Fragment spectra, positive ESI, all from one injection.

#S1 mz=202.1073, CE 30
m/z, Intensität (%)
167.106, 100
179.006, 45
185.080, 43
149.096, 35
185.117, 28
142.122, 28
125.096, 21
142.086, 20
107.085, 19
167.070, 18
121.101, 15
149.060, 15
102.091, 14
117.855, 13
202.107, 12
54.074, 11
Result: Ion formula probably C9H16NO4+. This spectrum alone may not be enough to confirm it. The spectrum may be mixed. tR 1484 s.

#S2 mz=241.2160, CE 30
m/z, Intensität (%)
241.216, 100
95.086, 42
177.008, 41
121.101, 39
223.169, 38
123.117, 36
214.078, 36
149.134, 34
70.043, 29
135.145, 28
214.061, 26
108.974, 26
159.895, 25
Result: Ion formula probably C15H29O2+. The spectrum may be mixed. tR 1482 s.

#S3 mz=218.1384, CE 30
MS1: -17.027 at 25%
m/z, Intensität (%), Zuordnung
210.857, 100, 
151.075, 43, C9H11O2+ (loss of CH9NO2)
183.101, 40, C10H15O3+ (loss of H2O + NH3)
201.112, 19, C10H17O4+ (loss of NH3)
123.081, 17, C8H11O+ (loss of C2H9NO3)
159.065, 16, C7H11O4+ (loss of C3H9N)
62.982, 16, 
187.097, 13, C9H15O4+ (loss of CH5N)
62.076, 12, 
159.149, 10, 
165.091, 10, C10H13O2+ (loss of 2 H2O + NH3)
203.113, 10, 
196.204, 10, 
172.077, 9, 
140.979, 8, 
Result: Ion formula probably C10H20NO4+. Confidence 0.84. tR 1473 s.

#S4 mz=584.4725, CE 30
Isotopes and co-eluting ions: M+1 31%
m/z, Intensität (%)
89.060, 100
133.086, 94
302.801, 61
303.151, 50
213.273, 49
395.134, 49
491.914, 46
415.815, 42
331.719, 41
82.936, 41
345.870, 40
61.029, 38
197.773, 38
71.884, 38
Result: C30H66NO9+; most likely C30H62O9 as [M+NH4]+. No structure assigned. Some main peaks are unassigned, so the spectrum may be mixed. tR 1479 s.

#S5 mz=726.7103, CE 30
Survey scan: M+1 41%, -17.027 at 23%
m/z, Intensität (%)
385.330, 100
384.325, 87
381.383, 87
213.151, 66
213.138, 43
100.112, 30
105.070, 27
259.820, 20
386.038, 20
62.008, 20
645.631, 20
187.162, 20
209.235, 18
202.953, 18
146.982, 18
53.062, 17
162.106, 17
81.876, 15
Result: No formula scored well. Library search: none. tR 1476 s.

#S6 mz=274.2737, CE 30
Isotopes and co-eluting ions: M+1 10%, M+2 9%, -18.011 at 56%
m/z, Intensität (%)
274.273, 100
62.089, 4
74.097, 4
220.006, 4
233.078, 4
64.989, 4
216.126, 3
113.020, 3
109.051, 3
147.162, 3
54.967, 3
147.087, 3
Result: Ion formula probably C16H36NO2+. tR 1468 s.

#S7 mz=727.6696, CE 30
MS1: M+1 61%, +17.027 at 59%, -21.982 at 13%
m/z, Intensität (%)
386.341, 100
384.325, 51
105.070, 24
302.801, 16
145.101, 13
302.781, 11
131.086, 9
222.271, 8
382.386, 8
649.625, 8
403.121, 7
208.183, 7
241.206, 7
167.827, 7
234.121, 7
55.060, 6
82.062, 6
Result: No formula scored well. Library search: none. tR 1469 s.

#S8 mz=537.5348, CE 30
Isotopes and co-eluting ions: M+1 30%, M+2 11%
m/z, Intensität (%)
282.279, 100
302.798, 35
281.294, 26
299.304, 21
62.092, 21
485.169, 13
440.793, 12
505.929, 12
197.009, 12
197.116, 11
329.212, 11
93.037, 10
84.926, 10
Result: Ion formula probably C34H69N2O2+. tR 1478 s.

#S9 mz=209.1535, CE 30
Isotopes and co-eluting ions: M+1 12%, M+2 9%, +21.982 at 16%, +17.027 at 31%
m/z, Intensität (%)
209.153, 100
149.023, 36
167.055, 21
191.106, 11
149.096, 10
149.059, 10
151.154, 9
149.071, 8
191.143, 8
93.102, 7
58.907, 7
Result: Ion formula probably C13H21O2+. This spectrum alone may not be enough to confirm it. tR 1470 s.

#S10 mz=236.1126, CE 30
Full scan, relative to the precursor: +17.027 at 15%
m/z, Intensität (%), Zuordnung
159.065, 100, C7H11O4+ (loss of C2H7NO2)
62.084, 25, 
73.970, 24, 
185.193, 23, 
94.051, 22, 
Result: Ion formula probably C9H18NO6+. Confidence 0.68. tR 1482 s.
Possible structures for C9H14O6 [M+NH4]+ (probability): triacetin, CC(=O)OCC(COC(C)=O)OC(C)=O: 0.26; something else: 0.74

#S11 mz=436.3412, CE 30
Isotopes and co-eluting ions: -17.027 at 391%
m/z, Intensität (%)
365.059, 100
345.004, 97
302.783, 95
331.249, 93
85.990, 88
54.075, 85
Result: Composition C26H46NO4+; not identified further. This ion alone may not settle the call. Some main peaks are unassigned, so the spectrum may be mixed. tR 1483 s.

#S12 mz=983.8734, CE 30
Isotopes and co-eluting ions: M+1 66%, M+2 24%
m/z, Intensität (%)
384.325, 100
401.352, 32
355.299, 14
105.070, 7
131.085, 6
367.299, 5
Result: No formula scored well. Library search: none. tR 1470 s.

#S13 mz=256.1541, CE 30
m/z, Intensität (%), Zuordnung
163.075, 100, C10H11O2+ (loss of C3H11NO2)
213.171, 61, 
59.050, 45, C3H7O+
213.158, 40, 
144.138, 35, C8H18NO+
89.060, 27, C4H9O2+
121.084, 21, 
204.019, 19, 
238.974, 18, 
153.020, 18, 
96.862, 18, 
Result: Ion formula probably C13H22NO4+. Confidence 0.59. The spectrum may be mixed. tR 1474 s.

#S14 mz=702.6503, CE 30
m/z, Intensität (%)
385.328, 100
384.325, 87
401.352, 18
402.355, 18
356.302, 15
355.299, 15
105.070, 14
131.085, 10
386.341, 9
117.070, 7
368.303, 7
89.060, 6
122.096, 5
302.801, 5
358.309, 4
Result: No formula scored well. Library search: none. The spectrum may be mixed. tR 1470 s.

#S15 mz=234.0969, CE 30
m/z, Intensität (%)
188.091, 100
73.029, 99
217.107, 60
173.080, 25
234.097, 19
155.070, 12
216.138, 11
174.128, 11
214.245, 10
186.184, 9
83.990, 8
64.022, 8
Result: Neutral losses: CH2O2 to 188.091. No formula scored well. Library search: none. The spectrum may be mixed. tR 1469 s.

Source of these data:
Instrument: Thermo Q Exactive HF-X Orbitrap
Study design: Hep3B liver cells expressing wild type or I148M mutant PNPLA3 were grown with or without oleic acid to study effects on the cellular lipidome. The design crosses genotype with oleic acid supplementation, with three biological replicates and technical injections each.
Run type: pooled QC
Method: data-dependent MS2, positive mode
This injection: material: Hep3B Cells; chromatography: Reversed phase; Thermo Accucore C30 (150 x 2.1mm,2.6um)
Study: Hep3B PNPLA3 wild type and PNPLA3(I148M) lipidomics
Repository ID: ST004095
